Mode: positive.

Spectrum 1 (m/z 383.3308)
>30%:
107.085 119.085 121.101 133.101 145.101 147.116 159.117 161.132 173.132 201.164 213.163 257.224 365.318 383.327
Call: By mass alone: 173.132 C13H17+, 161.132 C12H17+, 159.117 C12H15+, 145.101 C11H13+, 133.101 C10H13+, 121.101 C9H13+, 107.085 C8H11+. No formula scored well. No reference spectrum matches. tR 6.5 min.

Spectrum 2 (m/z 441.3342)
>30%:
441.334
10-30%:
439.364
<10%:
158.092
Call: Ion formula C27H46NaO3+; adduct and structure open. Another ion of the same compound would help confirm this. tR 6.5 min.

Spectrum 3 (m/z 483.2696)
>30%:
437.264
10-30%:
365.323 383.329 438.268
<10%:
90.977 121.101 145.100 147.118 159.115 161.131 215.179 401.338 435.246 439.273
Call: Precursor loses CH2O2 to 437.264. By mass alone: 121.101 C9H13+. No formula scored well. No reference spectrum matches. tR 6.6 min.

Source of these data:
Sample origin: Kyphosus vaigiensis
MS platform: maXis
Preparation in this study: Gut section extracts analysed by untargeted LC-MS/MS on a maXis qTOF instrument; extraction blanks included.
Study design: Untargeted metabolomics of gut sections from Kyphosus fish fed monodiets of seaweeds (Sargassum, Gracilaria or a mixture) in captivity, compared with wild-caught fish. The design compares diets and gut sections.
Treatment: Gracilaria diet
Setting: farmed
Material: gut (foregut or midgut)
Dataset: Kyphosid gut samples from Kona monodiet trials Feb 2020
